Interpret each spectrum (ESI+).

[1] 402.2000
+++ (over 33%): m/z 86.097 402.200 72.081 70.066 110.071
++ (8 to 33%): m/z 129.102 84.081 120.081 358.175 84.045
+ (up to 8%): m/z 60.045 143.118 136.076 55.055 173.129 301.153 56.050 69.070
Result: Ion C19H29N3NaO5+, likely [M+Na]+ of C19H29N3O5; structure open. Another ion of the same compound would help confirm this. Observed at 184 s.
Assigned peaks: 402.200 C19H29N3NaO5+ (precursor); 358.175 C17H25N3NaO4+ loss of C2H4O; 301.153 C15H22N2NaO3+; 173.129 C8H17N2O2+; 143.118 C7H15N2O+; 136.076 C8H10NO+; 129.102 C6H13N2O+; 120.081 C8H10N+; 110.071 C5H8N3+; 86.097 C5H12N+; 84.081 C5H10N+; 84.045 C4H6NO+; 72.081 C4H10N+; 70.066 C4H8N+; 69.070 C5H9+; 60.045 C2H6NO+; 56.050 C3H6N+; 55.055 C4H7+

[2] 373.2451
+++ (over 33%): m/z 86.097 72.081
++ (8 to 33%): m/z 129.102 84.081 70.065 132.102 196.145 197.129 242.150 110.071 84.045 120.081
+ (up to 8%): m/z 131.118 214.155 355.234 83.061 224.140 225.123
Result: [M+H]+ of C17H32N4O5; a weak lead is Gln-Leu-Ile, CCC(C)C(NC(=O)C(CC(C)C)NC(=O)C(N)CCC(N)=O)C(=O)O or something close to it. Observed at 159 s.
Assigned peaks: 355.234 C17H31N4O4+ loss of H2O; 242.150 C11H20N3O3+; 225.123 C11H17N2O3+; 224.140 C11H18N3O2+; 214.155 C10H20N3O2+; 197.129 C10H17N2O2+; 196.145 C10H18N3O+; 132.102 C6H14NO2+; 131.118 C6H15N2O+; 129.102 C6H13N2O+; 120.081 C8H10N+; 110.071 C5H8N3+; 86.097 C5H12N+; 84.081 C5H10N+; 84.045 C4H6NO+; 83.061 C4H7N2+; 72.081 C4H10N+; 70.065 C4H8N+

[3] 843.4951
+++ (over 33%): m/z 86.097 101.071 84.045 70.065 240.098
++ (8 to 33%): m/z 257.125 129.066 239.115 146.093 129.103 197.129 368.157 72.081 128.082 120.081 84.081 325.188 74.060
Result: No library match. No confident formula. Fragments with one fitting formula: 146.093 C5H12N3O2+, 129.103 C6H13N2O+, 129.066 C5H9N2O2+, 128.082 C5H10N3O+, 120.081 C8H10N+, 101.071 C4H9N2O+, 86.097 C5H12N+, 84.081 C5H10N+, 84.045 C4H6NO+, 74.060 C3H8NO+, 72.081 C4H10N+, 70.065 C4H8N+. Observed at 177 s.

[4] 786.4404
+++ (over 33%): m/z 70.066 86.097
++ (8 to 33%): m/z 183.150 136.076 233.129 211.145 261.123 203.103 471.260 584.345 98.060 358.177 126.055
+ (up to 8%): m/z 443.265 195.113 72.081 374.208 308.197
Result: Ion C39H60N7O10+, likely [M+H]+ of C39H59N7O10; structure open. Observed at 187 s.
Assigned peaks: 308.197 C16H26N3O3+; 261.123 C14H17N2O3+; 233.129 C13H17N2O2+; 211.145 C11H19N2O2+; 203.103 C8H15N2O4+; 195.113 C10H15N2O2+; 183.150 C10H19N2O+; 136.076 C8H10NO+; 126.055 C6H8NO2+; 98.060 C5H8NO+; 86.097 C5H12N+; 72.081 C4H10N+; 70.066 C4H8N+

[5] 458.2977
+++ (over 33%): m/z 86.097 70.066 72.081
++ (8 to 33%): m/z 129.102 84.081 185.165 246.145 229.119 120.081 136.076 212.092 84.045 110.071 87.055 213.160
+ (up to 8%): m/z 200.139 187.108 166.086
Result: Ion C21H40N5O6+, likely [M+H]+ of C21H39N5O6; structure open. Likely class: Polypeptides. Observed at 165 s.
Assigned peaks: 246.145 C10H20N3O4+; 229.119 C10H17N2O4+; 213.160 C11H21N2O2+; 212.092 C10H14NO4+; 200.139 C9H18N3O2+; 187.108 C8H15N2O3+; 185.165 C10H21N2O+; 166.086 C9H12NO2+; 136.076 C8H10NO+; 129.102 C6H13N2O+; 120.081 C8H10N+; 110.071 C5H8N3+; 87.055 C3H7N2O+; 86.097 C5H12N+; 84.081 C5H10N+; 84.045 C4H6NO+; 72.081 C4H10N+; 70.066 C4H8N+

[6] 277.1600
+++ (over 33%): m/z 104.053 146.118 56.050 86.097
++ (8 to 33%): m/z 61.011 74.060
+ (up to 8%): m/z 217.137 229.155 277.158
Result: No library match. No confident formula. Fragments with one fitting formula: 146.118 C7H16NO2+, 86.097 C5H12N+, 74.060 C3H8NO+, 56.050 C3H6N+. Observed at 176 s.

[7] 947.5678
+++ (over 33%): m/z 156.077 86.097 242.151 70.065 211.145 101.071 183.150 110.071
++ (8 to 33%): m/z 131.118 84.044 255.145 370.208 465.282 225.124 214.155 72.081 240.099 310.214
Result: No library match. No confident formula. Fragments with one fitting formula: 156.077 C6H10N3O2+, 131.118 C6H15N2O+, 110.071 C5H8N3+, 101.071 C4H9N2O+, 86.097 C5H12N+, 84.044 C4H6NO+, 72.081 C4H10N+, 70.065 C4H8N+. Observed at 177 s.

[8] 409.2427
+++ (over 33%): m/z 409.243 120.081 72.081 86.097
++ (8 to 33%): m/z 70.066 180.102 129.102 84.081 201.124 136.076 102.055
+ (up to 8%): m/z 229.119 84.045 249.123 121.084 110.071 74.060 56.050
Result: Ion C18H34N4NaO5+, likely [M+Na]+ of C18H34N4O5; structure open. Another ion of the same compound would help confirm this. Observed at 185 s.
Assigned peaks: 409.243 C18H34N4NaO5+ (precursor); 229.119 C10H17N2O4+; 201.124 C9H17N2O3+; 180.102 C10H14NO2+; 136.076 C8H10NO+; 129.102 C6H13N2O+; 120.081 C8H10N+; 110.071 C5H8N3+; 102.055 C4H8NO2+; 86.097 C5H12N+; 84.081 C5H10N+; 84.045 C4H6NO+; 74.060 C3H8NO+; 72.081 C4H10N+; 70.066 C4H8N+; 56.050 C3H6N+

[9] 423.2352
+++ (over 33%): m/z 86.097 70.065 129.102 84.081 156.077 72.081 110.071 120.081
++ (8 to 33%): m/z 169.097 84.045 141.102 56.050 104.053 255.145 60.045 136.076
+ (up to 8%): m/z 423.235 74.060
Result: Ion C19H31N6O5+, likely [M+H]+ of C19H30N6O5; structure open. Likely class: Polypeptides. This scan alone may not settle the call. Observed at 170 s.
Chance of each structure for C19H30N6O5 [M+H]+: CC(NC(=O)C1CCCN1)C(=O)NC(C(=O)NC(Cc1cnc[nH]1)C(=O)O)C(C)C (in silico), p=0.10; CC(N)C(=O)N1CCCC1C(=O)NC(C(=O)NC(Cc1cnc[nH]1)C(=O)O)C(C)C (in silico), p=0.06; not listed, p=0.84
Assigned peaks: 423.235 C19H31N6O5+ (precursor); 255.145 C11H19N4O3+; 169.097 C8H13N2O2+; 156.077 C6H10N3O2+; 141.102 C7H13N2O+; 136.076 C8H10NO+; 129.102 C6H13N2O+; 120.081 C8H10N+; 110.071 C5H8N3+; 86.097 C5H12N+; 84.081 C5H10N+; 84.045 C4H6NO+; 74.060 C3H8NO+; 72.081 C4H10N+; 70.065 C4H8N+; 60.045 C2H6NO+; 56.050 C3H6N+

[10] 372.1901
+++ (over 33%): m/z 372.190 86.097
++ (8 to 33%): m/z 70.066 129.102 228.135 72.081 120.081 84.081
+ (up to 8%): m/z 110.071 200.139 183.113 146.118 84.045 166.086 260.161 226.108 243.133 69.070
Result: [M+Na]+ of C18H27N3O4; a weak lead is Ala-Leu-Phe, CC(C)CC(NC(=O)C(C)N)C(=O)NC(Cc1ccccc1)C(=O)O or something close to it. Another ion of the same compound would help confirm this. Observed at 184 s.
Assigned peaks: 372.190 C18H27N3NaO4+ (precursor); 260.161 C11H22N3O4+; 228.135 C10H18N3O3+; 226.108 C11H16NO4+; 200.139 C9H18N3O2+; 183.113 C9H15N2O2+; 166.086 C9H12NO2+; 146.118 C7H16NO2+; 129.102 C6H13N2O+; 120.081 C8H10N+; 110.071 C5H8N3+; 86.097 C5H12N+; 84.081 C5H10N+; 84.045 C4H6NO+; 72.081 C4H10N+; 70.066 C4H8N+; 69.070 C5H9+

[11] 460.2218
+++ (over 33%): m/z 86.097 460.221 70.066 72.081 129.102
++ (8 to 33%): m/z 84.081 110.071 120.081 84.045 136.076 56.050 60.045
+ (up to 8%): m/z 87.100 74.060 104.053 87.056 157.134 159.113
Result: Ion C25H31N3NaO4+, likely [M+Na]+ of C25H31N3O4; structure open. Observed at 178 s.
Chance of each structure for C25H31N3O4 [M+Na]+: Dicoumaroyl Spermidine, O=C(C=Cc1ccc(O)cc1)NCCCCNCCCNC(=O)C=Cc1ccc(O)cc1, p=0.14; O=C1CC(c2ccc(O)cc2)NCCCN(C(=O)C=Cc2ccc(O)cc2)CCCCN1, p=0.13; Lunarine, O=C1CCC23C=CC(=O)NCCCCNCCCNC(=O)C=Cc4ccc(c2c4)OC3C1, p=0.08; not listed, p=0.65
Assigned peaks: 460.221 C25H31N3NaO4+ (precursor); 159.113 C7H15N2O2+; 157.134 C8H17N2O+; 136.076 C8H10NO+; 129.102 C6H13N2O+; 120.081 C8H10N+; 110.071 C5H8N3+; 87.056 C3H7N2O+; 86.097 C5H12N+; 84.081 C5H10N+; 84.045 C4H6NO+; 74.060 C3H8NO+; 72.081 C4H10N+; 70.066 C4H8N+; 60.045 C2H6NO+; 56.050 C3H6N+

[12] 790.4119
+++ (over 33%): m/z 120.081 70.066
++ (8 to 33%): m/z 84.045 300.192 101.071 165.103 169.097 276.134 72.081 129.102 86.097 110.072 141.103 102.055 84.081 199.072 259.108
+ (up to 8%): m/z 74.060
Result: Best ion formula, uncertain: C36H56N9O11+. Observed at 163 s.
Chance of each structure for C36H55N9O11 [M+H]+: CC(C)CC(NC(=O)C(C)NC(=O)C1CCCN1C(=O)C(CO)NC(=O)C(CCC(N)=O)NC(=O)C(CCC(N)=O)NC(=O)C(N)Cc1ccccc1)C(=O)O (in silico), p=0.11; not listed, p=0.89
Assigned peaks: 300.192 C14H26N3O4+; 276.134 C14H18N3O3+; 259.108 C14H15N2O3+; 199.072 C8H11N2O4+; 169.097 C8H13N2O2+; 165.103 C9H13N2O+; 141.103 C7H13N2O+; 129.102 C6H13N2O+; 120.081 C8H10N+; 110.072 C5H8N3+; 102.055 C4H8NO2+; 101.071 C4H9N2O+; 86.097 C5H12N+; 84.081 C5H10N+; 84.045 C4H6NO+; 74.060 C3H8NO+; 72.081 C4H10N+; 70.066 C4H8N+

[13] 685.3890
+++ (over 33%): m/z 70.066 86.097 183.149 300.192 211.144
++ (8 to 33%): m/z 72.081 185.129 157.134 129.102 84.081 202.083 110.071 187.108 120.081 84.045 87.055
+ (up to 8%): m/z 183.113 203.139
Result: Best ion formula, uncertain: C30H53N8O10+. Another ion of the same compound would help confirm this. Observed at 159 s.
Assigned peaks: 300.192 C14H26N3O4+; 211.144 C11H19N2O2+; 203.139 C9H19N2O3+; 187.108 C8H15N2O3+; 185.129 C9H17N2O2+; 183.149 C10H19N2O+; 183.113 C9H15N2O2+; 157.134 C8H17N2O+; 129.102 C6H13N2O+; 120.081 C8H10N+; 110.071 C5H8N3+; 87.055 C3H7N2O+; 86.097 C5H12N+; 84.081 C5H10N+; 84.045 C4H6NO+; 72.081 C4H10N+; 70.066 C4H8N+

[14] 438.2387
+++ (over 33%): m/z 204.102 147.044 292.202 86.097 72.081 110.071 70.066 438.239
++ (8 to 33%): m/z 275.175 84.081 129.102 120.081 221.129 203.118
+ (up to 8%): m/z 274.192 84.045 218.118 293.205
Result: Tentatively Dicoumaroyl Spermidine, O=C(C=Cc1ccc(O)cc1)NCCCCNCCCNC(=O)C=Cc1ccc(O)cc1 (C25H31N3O4, [M+H]+). Observed at 174 s.
Chance of each structure for C25H31N3O4 [M+H]+: Dicoumaroyl Spermidine, O=C(C=Cc1ccc(O)cc1)NCCCCNCCCNC(=O)C=Cc1ccc(O)cc1, p=0.50; O=C1CC(c2ccc(O)cc2)NCCCN(C(=O)C=Cc2ccc(O)cc2)CCCCN1, p=0.09; O=C1CC(c2ccc(O)cc2)NCCCCN(C(=O)C=Cc2ccc(O)cc2)CCCN1 (in silico), p=0.03; not listed, p=0.38
Assigned peaks: 438.239 C25H32N3O4+ (precursor); 292.202 C16H26N3O2+; 275.175 C16H23N2O2+; 274.192 C16H24N3O+; 221.129 C12H17N2O2+; 218.118 C13H16NO2+; 204.102 C12H14NO2+; 203.118 C12H15N2O+; 147.044 C9H7O2+; 129.102 C6H13N2O+; 120.081 C8H10N+; 110.071 C5H8N3+; 86.097 C5H12N+; 84.081 C5H10N+; 84.045 C4H6NO+; 72.081 C4H10N+; 70.066 C4H8N+

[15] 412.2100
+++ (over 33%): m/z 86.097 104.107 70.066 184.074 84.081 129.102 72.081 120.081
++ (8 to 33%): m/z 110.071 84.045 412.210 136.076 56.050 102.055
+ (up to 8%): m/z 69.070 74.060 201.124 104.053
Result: Best ion formula, uncertain: C17H35NO8P+. Observed at 164 s.
Assigned peaks: 412.210 C17H35NO8P+ (precursor); 184.074 C5H15NO4P+; 136.076 C8H10NO+; 120.081 C8H10N+; 104.107 C5H14NO+; 102.055 C4H8NO2+; 86.097 C5H12N+; 84.081 C5H10N+; 84.045 C4H6NO+; 74.060 C3H8NO+; 72.081 C4H10N+; 70.066 C4H8N+; 69.070 C5H9+; 56.050 C3H6N+

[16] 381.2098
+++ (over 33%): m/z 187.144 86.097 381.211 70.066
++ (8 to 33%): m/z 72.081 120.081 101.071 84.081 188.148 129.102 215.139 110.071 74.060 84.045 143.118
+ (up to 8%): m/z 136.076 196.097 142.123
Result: Best ion formula, uncertain: C16H30N4NaO5+. Another ion of the same compound would help confirm this. Observed at 167 s.
Assigned peaks: 381.211 C16H30N4NaO5+ (precursor); 215.139 C10H19N2O3+; 196.097 C10H14NO3+; 187.144 C9H19N2O2+; 143.118 C7H15N2O+; 142.123 C8H16NO+; 136.076 C8H10NO+; 129.102 C6H13N2O+; 120.081 C8H10N+; 110.071 C5H8N3+; 101.071 C4H9N2O+; 86.097 C5H12N+; 84.081 C5H10N+; 84.045 C4H6NO+; 74.060 C3H8NO+; 72.081 C4H10N+; 70.066 C4H8N+

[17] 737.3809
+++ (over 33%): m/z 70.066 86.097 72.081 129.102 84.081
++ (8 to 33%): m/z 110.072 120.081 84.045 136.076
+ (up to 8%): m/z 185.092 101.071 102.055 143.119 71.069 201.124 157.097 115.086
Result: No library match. Ranked ion formulas (unconfirmed): C32H57N4O15+ 0.12. Fragments with one fitting formula: 136.076 C8H10NO+, 129.102 C6H13N2O+, 120.081 C8H10N+, 110.072 C5H8N3+, 102.055 C4H8NO2+, 101.071 C4H9N2O+, 86.097 C5H12N+, 84.081 C5H10N+, 84.045 C4H6NO+, 72.081 C4H10N+, 70.066 C4H8N+. Observed at 171 s.

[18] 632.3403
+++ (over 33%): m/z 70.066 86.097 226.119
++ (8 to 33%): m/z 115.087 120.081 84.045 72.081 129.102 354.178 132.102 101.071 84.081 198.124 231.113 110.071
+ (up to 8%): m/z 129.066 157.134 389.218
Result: Best ion formula, uncertain: C30H46N7O8+. Observed at 175 s.
Assigned peaks: 354.178 C15H24N5O5+; 231.113 C13H15N2O2+; 226.119 C10H16N3O3+; 198.124 C9H16N3O2+; 157.134 C8H17N2O+; 132.102 C6H14NO2+; 129.102 C6H13N2O+; 129.066 C5H9N2O2+; 120.081 C8H10N+; 115.087 C5H11N2O+; 110.071 C5H8N3+; 101.071 C4H9N2O+; 86.097 C5H12N+; 84.081 C5H10N+; 84.045 C4H6NO+; 72.081 C4H10N+; 70.066 C4H8N+

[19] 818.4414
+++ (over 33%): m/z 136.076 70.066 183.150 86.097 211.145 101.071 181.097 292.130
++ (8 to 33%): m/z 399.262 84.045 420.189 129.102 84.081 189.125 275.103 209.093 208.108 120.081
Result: Best ion formula, uncertain: C38H60N9O11+. Observed at 167 s.
Assigned peaks: 292.130 C14H18N3O4+; 275.103 C14H15N2O4+; 211.145 C11H19N2O2+; 209.093 C10H13N2O3+; 208.108 C10H14N3O2+; 189.125 C8H17N2O3+; 183.150 C10H19N2O+; 181.097 C9H13N2O2+; 136.076 C8H10NO+; 129.102 C6H13N2O+; 120.081 C8H10N+; 101.071 C4H9N2O+; 86.097 C5H12N+; 84.081 C5H10N+; 84.045 C4H6NO+; 70.066 C4H8N+

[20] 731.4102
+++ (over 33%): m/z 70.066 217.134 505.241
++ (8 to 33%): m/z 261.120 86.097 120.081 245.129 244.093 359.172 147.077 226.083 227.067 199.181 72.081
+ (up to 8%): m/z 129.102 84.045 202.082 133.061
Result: Best ion formula, uncertain: C35H55N8O9+. Observed at 187 s.
Assigned peaks: 505.241 C23H33N6O7+; 261.120 C9H17N4O5+; 245.129 C14H17N2O2+; 244.093 C9H14N3O5+; 227.067 C9H11N2O5+; 226.083 C9H12N3O4+; 217.134 C13H17N2O+; 202.082 C7H12N3O4+; 199.181 C11H23N2O+; 147.077 C5H11N2O3+; 133.061 C4H9N2O3+; 129.102 C6H13N2O+; 120.081 C8H10N+; 86.097 C5H12N+; 84.045 C4H6NO+; 72.081 C4H10N+; 70.066 C4H8N+

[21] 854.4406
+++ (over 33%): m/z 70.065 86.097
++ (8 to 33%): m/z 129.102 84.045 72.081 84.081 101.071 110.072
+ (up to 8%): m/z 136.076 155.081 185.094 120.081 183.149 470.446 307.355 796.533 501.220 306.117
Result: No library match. No confident formula. Fragments with one fitting formula: 136.076 C8H10NO+, 129.102 C6H13N2O+, 120.081 C8H10N+, 110.072 C5H8N3+, 101.071 C4H9N2O+, 86.097 C5H12N+, 84.081 C5H10N+, 84.045 C4H6NO+, 72.081 C4H10N+, 70.065 C4H8N+. Observed at 182 s.

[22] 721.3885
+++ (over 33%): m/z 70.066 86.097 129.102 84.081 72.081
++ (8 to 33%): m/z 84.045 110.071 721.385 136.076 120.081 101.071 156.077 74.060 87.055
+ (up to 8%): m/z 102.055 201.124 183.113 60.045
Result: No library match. No confident formula. Fragments with one fitting formula: 156.077 C6H10N3O2+, 136.076 C8H10NO+, 129.102 C6H13N2O+, 120.081 C8H10N+, 110.071 C5H8N3+, 102.055 C4H8NO2+, 101.071 C4H9N2O+, 87.055 C3H7N2O+, 86.097 C5H12N+, 84.081 C5H10N+, 84.045 C4H6NO+, 74.060 C3H8NO+, 72.081 C4H10N+, 70.066 C4H8N+, 60.045 C2H6NO+. Observed at 164 s.

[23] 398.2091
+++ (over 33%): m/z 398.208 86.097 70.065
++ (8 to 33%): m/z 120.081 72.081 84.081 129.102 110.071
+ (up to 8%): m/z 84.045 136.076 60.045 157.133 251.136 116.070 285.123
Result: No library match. No confident formula. Fragments with one fitting formula: 136.076 C8H10NO+, 129.102 C6H13N2O+, 120.081 C8H10N+, 116.070 C5H10NO2+, 110.071 C5H8N3+, 86.097 C5H12N+, 84.081 C5H10N+, 84.045 C4H6NO+, 72.081 C4H10N+, 70.065 C4H8N+, 60.045 C2H6NO+. Observed at 183 s.

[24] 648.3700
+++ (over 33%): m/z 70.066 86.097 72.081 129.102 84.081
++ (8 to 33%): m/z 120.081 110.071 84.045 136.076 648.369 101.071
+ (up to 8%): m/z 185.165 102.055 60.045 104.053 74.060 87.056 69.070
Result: Best ion formula, uncertain: C29H51N7NaO8+. Another ion of the same compound would help confirm this. Observed at 186 s.
Assigned peaks: 648.369 C29H51N7NaO8+ (precursor); 185.165 C10H21N2O+; 136.076 C8H10NO+; 129.102 C6H13N2O+; 120.081 C8H10N+; 110.071 C5H8N3+; 102.055 C4H8NO2+; 101.071 C4H9N2O+; 87.056 C3H7N2O+; 86.097 C5H12N+; 84.081 C5H10N+; 84.045 C4H6NO+; 74.060 C3H8NO+; 72.081 C4H10N+; 70.066 C4H8N+; 69.070 C5H9+; 60.045 C2H6NO+

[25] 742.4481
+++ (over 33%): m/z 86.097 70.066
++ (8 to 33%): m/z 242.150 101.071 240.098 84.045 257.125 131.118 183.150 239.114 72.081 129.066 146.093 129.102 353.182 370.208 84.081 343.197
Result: Best ion formula, uncertain: C38H60N7O8+. This scan alone may not settle the call. Observed at 176 s.
Assigned peaks: 370.208 C16H28N5O5+; 353.182 C16H25N4O5+; 343.197 C15H27N4O5+; 257.125 C10H17N4O4+; 242.150 C11H20N3O3+; 240.098 C10H14N3O4+; 239.114 C10H15N4O3+; 183.150 C10H19N2O+; 146.093 C5H12N3O2+; 131.118 C6H15N2O+; 129.102 C6H13N2O+; 129.066 C5H9N2O2+; 101.071 C4H9N2O+; 86.097 C5H12N+; 84.081 C5H10N+; 84.045 C4H6NO+; 72.081 C4H10N+; 70.066 C4H8N+

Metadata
Organism: Mus musculus
MS platform: Q Exactive
Sample: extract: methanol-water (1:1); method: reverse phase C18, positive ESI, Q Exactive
Data set: ABX 3D Mouse Plates 1-16
